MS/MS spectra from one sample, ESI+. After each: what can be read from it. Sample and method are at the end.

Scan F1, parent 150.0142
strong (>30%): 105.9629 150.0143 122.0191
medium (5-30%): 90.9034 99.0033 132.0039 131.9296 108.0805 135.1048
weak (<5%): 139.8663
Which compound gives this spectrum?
Neutral losses: CO to 122.0191. Retention time: 0.4 min.

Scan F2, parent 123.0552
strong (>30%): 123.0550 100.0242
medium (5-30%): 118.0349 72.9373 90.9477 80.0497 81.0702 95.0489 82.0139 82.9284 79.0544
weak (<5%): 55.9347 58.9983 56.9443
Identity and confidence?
Ion formula probably C6H7N2O+. Retention time: 0.4 min.

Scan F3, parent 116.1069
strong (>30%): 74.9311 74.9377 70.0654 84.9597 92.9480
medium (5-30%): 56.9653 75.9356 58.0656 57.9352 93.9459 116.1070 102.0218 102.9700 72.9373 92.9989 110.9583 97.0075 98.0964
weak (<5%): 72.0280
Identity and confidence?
Ion formula C6H14NO+; adduct and structure open. Much of the strong signal is not assigned to this ion. Retention time: 0.3 min.

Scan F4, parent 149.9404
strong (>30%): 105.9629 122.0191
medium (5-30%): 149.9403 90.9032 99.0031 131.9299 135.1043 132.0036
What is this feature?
Probably not a sample metabolite as such: iron adduct ion, FeC2H5NOCl+. This scan alone may not settle the call. (p = 0.77). Retention time: 0.4 min.

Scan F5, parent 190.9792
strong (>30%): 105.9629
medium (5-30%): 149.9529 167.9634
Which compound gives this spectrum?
Reads as inorganic or metal-containing ion. (p = 0.80). Retention time: 0.3 min.

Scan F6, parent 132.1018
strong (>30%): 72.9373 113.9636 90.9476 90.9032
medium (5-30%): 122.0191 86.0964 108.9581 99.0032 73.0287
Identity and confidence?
Ion formula C6H14NO2+; adduct and structure open. Much of the strong signal is not assigned to this ion. Retention time: 0.4 min.

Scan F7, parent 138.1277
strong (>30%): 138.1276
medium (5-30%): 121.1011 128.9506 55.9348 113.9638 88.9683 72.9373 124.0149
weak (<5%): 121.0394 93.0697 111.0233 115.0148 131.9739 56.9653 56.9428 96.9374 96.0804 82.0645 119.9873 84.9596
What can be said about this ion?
Ion formula probably C9H16N+. This scan alone may not settle the call. Retention time: 0.3 min.

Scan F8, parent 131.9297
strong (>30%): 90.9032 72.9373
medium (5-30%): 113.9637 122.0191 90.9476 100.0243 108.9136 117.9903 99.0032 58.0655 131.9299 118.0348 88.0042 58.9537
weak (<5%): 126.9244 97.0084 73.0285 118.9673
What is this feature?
Reads as inorganic or metal-containing ion. (p = 0.80). Retention time: 0.3 min.

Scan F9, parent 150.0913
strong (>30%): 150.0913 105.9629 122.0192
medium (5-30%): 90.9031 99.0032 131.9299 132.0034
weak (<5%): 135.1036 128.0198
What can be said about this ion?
Ion formula probably C9H12NO+. Retention time: 0.4 min.

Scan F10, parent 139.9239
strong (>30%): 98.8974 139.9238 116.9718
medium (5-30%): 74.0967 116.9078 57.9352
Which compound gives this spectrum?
Reads as inorganic or metal-containing ion. (p = 0.80). Retention time: 0.3 min.

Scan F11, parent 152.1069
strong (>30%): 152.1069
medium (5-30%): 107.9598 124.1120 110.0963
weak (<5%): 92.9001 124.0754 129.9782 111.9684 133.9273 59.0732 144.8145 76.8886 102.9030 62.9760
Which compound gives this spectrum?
Ion formula probably C9H14NO+. Retention time: 0.4 min.

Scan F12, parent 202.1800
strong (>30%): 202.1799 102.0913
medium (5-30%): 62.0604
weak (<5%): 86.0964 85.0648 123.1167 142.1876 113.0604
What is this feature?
[M+H]+ of C11H23NO2, probably 4-Hydroxy-1-(2-hydroxyethyl)-2,2,6,6-tetramethylpiperidine, CC1(C)CC(O)CC(C)(C)N1CCO. (p = 0.77). Retention time: 0.3 min.
Peak formulas, by exact mass: 202.1799 precursor; 123.1167 C9H15+ loss of C2H9NO2; 102.0913 C5H12NO+; 86.0964 C5H12N+; 85.0648 C5H9O+; 62.0604 C2H8NO+
Structure candidates for C11H23NO2 [M+H]+, most likely first: 4-Hydroxy-1-(2-hydroxyethyl)-2,2,6,6-tetramethylpiperidine, CC1(C)CC(O)CC(C)(C)N1CCO 0.77; 1-(2-hydroxyethyl)-2,2,5,6-tetramethylpiperidin-4-ol, CC1C(O)CC(C)(C)N(CCO)C1C 0.04; 1-(2-hydroxyethyl)-2,2,5,5-tetramethylpiperidin-4-ol, CC1(C)CN(CCO)C(C)(C)CC1O 0.04; none of these 0.15

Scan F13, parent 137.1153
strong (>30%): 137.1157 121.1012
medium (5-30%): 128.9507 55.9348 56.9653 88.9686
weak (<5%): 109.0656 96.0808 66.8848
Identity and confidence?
Ion formula probably C9H14N+. The selected precursor is its M+1 isotope peak. Retention time: 0.4 min.

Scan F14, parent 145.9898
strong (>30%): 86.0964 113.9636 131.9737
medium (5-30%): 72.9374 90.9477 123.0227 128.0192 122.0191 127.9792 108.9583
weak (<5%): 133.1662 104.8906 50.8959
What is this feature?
Probably not a sample metabolite as such: iron adduct ion, FeC3H8NO2+. (p = 0.92). Retention time: 0.4 min.

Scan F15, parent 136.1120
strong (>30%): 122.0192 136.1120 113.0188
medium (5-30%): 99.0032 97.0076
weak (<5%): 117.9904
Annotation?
Ion formula probably C9H14N+. Retention time: 0.3 min.

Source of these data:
Mass spectrometer: Q Exactive
Run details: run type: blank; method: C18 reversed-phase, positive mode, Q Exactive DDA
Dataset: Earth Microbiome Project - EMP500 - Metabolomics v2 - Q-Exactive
